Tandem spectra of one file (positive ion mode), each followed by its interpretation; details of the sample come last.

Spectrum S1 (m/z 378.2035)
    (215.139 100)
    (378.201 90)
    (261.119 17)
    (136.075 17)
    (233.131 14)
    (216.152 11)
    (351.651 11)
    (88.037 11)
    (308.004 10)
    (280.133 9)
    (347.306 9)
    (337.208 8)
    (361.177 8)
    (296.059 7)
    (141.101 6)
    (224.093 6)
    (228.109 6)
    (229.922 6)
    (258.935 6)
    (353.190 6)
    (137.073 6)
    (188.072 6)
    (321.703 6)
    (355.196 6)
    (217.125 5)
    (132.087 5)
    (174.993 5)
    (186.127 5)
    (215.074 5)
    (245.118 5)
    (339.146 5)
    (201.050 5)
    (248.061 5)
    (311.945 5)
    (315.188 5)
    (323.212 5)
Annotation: Ion C19H28N3O5+, likely [M+H]+ of C19H27N3O5; structure open. A better scan would help confirm this. (p = 0.83). Retention 121 s.
Possible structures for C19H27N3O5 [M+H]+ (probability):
- Tyr-Pro-Val, CC(C)C(NC(=O)C1CCCN1C(=O)C(N)Cc1ccc(O)cc1)C(=O)O, p=0.33
- something else, p=0.67
Peak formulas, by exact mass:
- 378.201 = precursor
- 361.177 = C19H25N2O5+ loss of NH3
- 280.133 = C18H18NO2+ loss of CH10N2O3
- 245.118 = C15H17O3+
- 216.152 = C15H20O+•
- 215.139 = C10H19N2O3+
- 201.050 = C7H9N2O5+
- 136.075 = C8H10NO+

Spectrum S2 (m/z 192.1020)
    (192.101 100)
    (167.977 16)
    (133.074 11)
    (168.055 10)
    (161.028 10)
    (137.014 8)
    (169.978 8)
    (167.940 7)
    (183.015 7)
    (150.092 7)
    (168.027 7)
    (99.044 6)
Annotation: Ion formula C11H14NO2+; adduct and structure open. A better scan would help confirm this. Retention 124 s.

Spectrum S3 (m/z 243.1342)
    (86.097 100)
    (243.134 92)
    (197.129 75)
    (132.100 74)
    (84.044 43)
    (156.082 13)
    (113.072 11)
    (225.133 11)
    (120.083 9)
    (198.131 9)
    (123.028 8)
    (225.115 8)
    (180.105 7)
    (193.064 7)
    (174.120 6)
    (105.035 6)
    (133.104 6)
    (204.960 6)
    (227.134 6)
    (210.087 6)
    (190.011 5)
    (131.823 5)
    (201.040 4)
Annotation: Ion C11H19N2O4+, likely [M+H]+ of C11H18N2O4; structure open. A better scan would help confirm this. (p = 0.73). Retention 127 s.
Peak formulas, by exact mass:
- 243.134 = precursor
- 197.129 = C10H17N2O2+ loss of CH2O2
- 86.097 = C5H12N+
- 84.044 = C4H6NO+

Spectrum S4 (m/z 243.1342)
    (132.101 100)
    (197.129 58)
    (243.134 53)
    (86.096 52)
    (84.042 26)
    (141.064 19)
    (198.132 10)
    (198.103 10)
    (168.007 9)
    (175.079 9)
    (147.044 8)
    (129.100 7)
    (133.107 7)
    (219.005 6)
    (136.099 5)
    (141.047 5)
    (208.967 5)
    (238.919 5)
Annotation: Tentative composition C11H19N2O4+. This spectrum alone may not be enough to confirm it. Retention 128 s.

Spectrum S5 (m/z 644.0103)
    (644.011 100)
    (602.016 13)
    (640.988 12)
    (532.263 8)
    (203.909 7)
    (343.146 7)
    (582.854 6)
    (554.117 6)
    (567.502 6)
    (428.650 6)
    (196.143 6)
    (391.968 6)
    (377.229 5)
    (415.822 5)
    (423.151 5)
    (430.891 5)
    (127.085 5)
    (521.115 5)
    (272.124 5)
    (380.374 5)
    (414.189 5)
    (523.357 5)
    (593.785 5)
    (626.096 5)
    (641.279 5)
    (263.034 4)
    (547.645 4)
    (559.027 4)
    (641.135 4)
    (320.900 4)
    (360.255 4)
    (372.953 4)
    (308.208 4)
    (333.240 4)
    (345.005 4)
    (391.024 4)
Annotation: Tentative composition C21H20BrN9NaO5S2+. Retention 137 s.

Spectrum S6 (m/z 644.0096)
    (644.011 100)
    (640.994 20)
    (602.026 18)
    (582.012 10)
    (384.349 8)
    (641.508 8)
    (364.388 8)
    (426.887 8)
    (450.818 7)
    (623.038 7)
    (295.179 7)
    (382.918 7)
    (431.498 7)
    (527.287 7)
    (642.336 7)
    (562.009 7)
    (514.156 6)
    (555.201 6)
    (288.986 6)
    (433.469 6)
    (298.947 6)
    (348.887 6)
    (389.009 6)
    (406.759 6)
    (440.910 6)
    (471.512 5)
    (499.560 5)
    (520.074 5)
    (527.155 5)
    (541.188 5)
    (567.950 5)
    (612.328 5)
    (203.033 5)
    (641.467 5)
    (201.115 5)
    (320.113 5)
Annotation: No confident match or formula. Retention 138 s.

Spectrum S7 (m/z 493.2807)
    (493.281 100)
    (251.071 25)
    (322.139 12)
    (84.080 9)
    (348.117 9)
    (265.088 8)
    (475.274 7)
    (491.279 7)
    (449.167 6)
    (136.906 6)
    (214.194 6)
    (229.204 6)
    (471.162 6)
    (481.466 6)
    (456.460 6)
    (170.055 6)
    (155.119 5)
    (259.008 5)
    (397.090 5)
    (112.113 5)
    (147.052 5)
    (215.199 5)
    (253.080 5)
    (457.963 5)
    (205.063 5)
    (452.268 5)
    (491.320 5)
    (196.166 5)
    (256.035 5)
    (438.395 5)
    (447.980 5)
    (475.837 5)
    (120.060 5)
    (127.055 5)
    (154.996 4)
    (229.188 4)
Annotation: Ion formula C28H37N4O4+; adduct and structure open. A better scan would help confirm this. Retention 140 s.

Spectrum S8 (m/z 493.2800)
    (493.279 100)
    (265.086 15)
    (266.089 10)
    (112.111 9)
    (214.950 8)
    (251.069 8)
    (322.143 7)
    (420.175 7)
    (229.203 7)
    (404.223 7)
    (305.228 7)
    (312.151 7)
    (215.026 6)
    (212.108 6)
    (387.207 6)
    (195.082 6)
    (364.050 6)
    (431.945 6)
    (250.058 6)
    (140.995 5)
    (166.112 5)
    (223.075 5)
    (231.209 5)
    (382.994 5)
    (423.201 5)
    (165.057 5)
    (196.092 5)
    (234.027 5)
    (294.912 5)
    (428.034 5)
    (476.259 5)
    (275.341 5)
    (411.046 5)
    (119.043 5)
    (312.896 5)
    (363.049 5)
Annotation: Tentative composition C28H37N4O4+. A better scan would help confirm this. Retention 140 s.

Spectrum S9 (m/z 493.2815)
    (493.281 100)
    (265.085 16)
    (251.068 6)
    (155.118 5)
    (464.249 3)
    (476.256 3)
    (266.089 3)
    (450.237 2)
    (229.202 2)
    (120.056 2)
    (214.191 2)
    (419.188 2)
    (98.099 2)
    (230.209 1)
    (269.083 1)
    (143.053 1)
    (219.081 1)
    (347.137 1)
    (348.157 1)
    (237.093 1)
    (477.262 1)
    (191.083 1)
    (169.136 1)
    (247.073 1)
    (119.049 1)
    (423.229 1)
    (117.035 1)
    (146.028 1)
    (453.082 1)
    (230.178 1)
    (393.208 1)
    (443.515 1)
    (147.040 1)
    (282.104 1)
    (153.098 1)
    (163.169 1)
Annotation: Ion C28H37N4O4+, likely [M+H]+ of C28H36N4O4; structure open. (p = 0.87). Retention 147 s.
Possible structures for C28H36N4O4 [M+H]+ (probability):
- O=C1C2c3cc(ccc3OC2c2ccc(O)cc2)C2CC(O)=NCCCN1CCCCNCCCN2, p=0.27
- O=C1CC2NCCCNCCCCN(CCCN1)C(=O)C=Cc1ccc(O)c(c1)Oc1ccc2cc1, p=0.15
- O=C1CC2NCCCNCCCCN(CCCN1)C(=O)C1c3c(cccc32)OC1c1ccc(O)cc1, p=0.14
- something else, p=0.44
Peak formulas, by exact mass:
- 493.281 = precursor
- 476.256 = C28H34N3O4+ loss of NH3
- 423.229 = C25H31N2O4+ loss of C3H6N2
- 393.208 = C26H25N4+
- 269.083 = C17H9N4+
- 251.068 = C14H9N3O2+•
- 229.202 = C11H25N4O+
- 219.081 = C16H11O+
- 214.191 = C11H24N3O+
- 155.118 = C8H15N2O+
- 147.040 = C4H7N2O4+
- 120.056 = C6H6N3+
- 119.049 = C8H7O+

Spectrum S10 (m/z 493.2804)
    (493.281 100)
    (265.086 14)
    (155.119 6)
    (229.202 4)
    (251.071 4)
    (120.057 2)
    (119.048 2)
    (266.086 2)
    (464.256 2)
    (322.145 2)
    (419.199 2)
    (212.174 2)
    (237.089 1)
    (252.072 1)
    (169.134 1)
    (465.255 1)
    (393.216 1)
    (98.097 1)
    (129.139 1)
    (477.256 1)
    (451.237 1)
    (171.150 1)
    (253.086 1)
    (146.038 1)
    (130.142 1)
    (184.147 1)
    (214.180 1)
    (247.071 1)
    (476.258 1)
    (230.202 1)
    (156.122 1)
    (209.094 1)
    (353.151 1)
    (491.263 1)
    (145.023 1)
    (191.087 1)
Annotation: [M+H]+ of C28H36N4O4; a weak lead is O=C1CC2NCCCNCCCCN(CCCN1)C(=O)C1c3c(cccc32)OC1c1ccc(O)cc1 or something close to it. (p = 0.51). Retention 148 s.
Possible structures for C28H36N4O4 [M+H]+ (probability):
- O=C1C2c3cc(ccc3OC2c2ccc(O)cc2)C2CC(O)=NCCCN1CCCCNCCCN2, p=0.27
- O=C1CC2NCCCNCCCCN(CCCN1)C(=O)C=Cc1ccc(O)c(c1)Oc1ccc2cc1, p=0.15
- O=C1CC2NCCCNCCCCN(CCCN1)C(=O)C1c3c(cccc32)OC1c1ccc(O)cc1, p=0.14
- something else, p=0.44
Peak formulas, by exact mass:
- 493.281 = precursor
- 464.256 = C27H34N3O4+ loss of CH3N
- 353.151 = C20H21N2O4+
- 322.145 = C20H20NO3+
- 265.086 = C17H13O3+
- 253.086 = C16H13O3+
- 251.071 = C16H11O3+
- 247.071 = C12H11N2O4+
- 229.202 = C11H25N4O+
- 214.180 = C12H24NO2+
- 171.150 = C9H19N2O+
- 169.134 = C9H17N2O+
- 155.119 = C8H15N2O+
- 129.139 = C7H17N2+
- 120.057 = C8H8O+•
- 98.097 = C6H12N+

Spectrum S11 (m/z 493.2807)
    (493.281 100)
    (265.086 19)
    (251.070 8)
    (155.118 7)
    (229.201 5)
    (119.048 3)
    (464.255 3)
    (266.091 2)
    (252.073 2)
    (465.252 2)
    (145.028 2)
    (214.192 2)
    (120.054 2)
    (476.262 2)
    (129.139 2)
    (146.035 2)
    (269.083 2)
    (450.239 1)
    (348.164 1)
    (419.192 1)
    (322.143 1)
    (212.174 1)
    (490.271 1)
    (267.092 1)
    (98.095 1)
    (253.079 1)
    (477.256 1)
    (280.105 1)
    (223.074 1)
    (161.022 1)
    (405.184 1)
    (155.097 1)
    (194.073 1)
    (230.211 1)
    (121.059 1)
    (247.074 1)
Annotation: [M+H]+ of C28H36N4O4; a weak lead is O=C1CC2NCCCNCCCCN(CCCN1)C(=O)C1c3c(cccc32)OC1c1ccc(O)cc1 or something close to it. (p = 0.51). Retention 149 s.
Possible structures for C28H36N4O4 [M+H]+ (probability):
- O=C1C2c3cc(ccc3OC2c2ccc(O)cc2)C2CC(O)=NCCCN1CCCCNCCCN2, p=0.27
- O=C1CC2NCCCNCCCCN(CCCN1)C(=O)C=Cc1ccc(O)c(c1)Oc1ccc2cc1, p=0.15
- O=C1CC2NCCCNCCCCN(CCCN1)C(=O)C1c3c(cccc32)OC1c1ccc(O)cc1, p=0.14
- something else, p=0.44
Peak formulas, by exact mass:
- 493.281 = precursor
- 464.255 = C27H34N3O4+ loss of CH3N
- 450.239 = C26H32N3O4+ loss of C2H5N
- 322.143 = C20H20NO3+
- 269.083 = C17H9N4+
- 265.086 = C17H13O3+
- 251.070 = C16H11O3+
- 214.192 = C11H24N3O+
- 155.118 = C8H15N2O+
- 146.035 = C7H4N3O+
- 145.028 = C9H5O2+
- 129.139 = C7H17N2+
- 119.048 = C8H7O+

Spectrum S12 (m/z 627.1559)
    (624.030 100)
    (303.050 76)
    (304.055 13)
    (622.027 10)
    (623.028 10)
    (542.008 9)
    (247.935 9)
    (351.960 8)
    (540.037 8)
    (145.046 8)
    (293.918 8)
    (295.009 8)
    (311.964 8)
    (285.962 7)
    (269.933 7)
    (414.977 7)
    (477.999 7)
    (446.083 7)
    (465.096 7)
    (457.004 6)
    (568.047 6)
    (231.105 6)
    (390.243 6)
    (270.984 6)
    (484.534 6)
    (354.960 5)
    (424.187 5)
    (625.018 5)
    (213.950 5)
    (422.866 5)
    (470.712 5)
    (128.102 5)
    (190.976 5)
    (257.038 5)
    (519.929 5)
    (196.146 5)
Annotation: Ion C27H31O17+, likely [M+H]+ of C27H30O17; structure open. Some main peaks are unassigned, so the spectrum may be mixed. Retention 149 s.

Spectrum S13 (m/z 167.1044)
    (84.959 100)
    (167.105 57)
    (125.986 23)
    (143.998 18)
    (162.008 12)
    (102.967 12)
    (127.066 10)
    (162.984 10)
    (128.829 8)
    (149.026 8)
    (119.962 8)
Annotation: Likely inorganic or metal-containing ion. A better scan would help confirm this. (p = 0.78). Retention 149 s.

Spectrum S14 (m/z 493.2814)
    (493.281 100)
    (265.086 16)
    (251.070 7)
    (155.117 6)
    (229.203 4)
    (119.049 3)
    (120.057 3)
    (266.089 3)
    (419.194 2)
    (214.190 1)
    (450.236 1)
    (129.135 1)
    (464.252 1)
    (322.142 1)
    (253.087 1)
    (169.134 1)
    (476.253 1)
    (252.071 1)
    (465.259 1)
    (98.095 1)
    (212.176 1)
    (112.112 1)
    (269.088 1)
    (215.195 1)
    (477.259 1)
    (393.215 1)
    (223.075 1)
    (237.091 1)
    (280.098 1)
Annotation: [M+H]+ of C28H36N4O4; a weak lead is O=C1C2c3cc(ccc3OC2c2ccc(O)cc2)C2CC(O)=NCCCN1CCCCNCCCN2 or something close to it. Class: 2-arylbenzofuran flavonoids. (p = 0.51). Retention 149 s.
Possible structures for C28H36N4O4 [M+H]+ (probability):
- O=C1C2c3cc(ccc3OC2c2ccc(O)cc2)C2CC(O)=NCCCN1CCCCNCCCN2, p=0.35
- O=C1CC2NCCCNCCCCN(CCCN1)C(=O)C=Cc1ccc(O)c(c1)Oc1ccc2cc1, p=0.12
- O=C1CC2NCCCNCCCCN(CCCN1)C(=O)C1c3c(cccc32)OC1c1ccc(O)cc1, p=0.11
- O=C1CC2NCCCCNCCCN(CCCN1)C(=O)C1c3cc2ccc3OC1c1ccc(O)cc1, p=0.06
- something else, p=0.36
Peak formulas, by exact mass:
- 493.281 = precursor
- 476.253 = C28H34N3O4+ loss of NH3
- 265.086 = C17H13O3+
- 253.087 = C16H13O3+
- 251.070 = C16H11O3+
- 229.203 = C11H25N4O+
- 212.176 = C11H22N3O+
- 169.134 = C9H17N2O+
- 155.117 = C8H15N2O+
- 120.057 = C8H8O+•
- 119.049 = C8H7O+
- 112.112 = C7H14N+

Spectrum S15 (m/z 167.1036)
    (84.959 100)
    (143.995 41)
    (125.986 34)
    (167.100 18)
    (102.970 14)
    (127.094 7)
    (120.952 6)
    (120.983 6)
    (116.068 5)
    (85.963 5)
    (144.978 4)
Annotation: Likely inorganic or metal-containing ion. A better scan would help confirm this. (p = 0.64). Retention 150 s.

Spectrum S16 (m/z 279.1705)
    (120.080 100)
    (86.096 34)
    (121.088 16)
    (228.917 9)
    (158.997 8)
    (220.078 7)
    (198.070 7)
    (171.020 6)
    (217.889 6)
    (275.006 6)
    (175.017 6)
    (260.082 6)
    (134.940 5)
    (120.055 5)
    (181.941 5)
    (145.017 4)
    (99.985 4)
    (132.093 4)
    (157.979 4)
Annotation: Ion C15H23N2O3+, likely [M+H]+ of C15H22N2O3; structure open. Class: Carboxylic acids and derivatives. A better scan would help confirm this. (p = 0.85). Retention 150 s.
Possible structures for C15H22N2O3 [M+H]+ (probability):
- H-Phe-Leu-OH, CC(C)CC(NC(=O)C(N)Cc1ccccc1)C(=O)O, p=0.12
- Phenylalanylisoleucine, CCC(C)C(NC(=O)C(N)Cc1ccccc1)C(=O)O, p=0.06
- something else, p=0.82
Peak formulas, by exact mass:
- 121.088 = C8H11N+•
- 120.080 = C8H10N+
- 86.096 = C5H12N+

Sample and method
Organism or sample type: Homo sapiens
Instrument: impact
Time: day 0
Method: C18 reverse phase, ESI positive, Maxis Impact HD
Clinical group: healthy
Material: feces
Extract: ethanol-water (9:1)
Dataset: Malawi Legume Study
Keywords: Stool, metabolomics
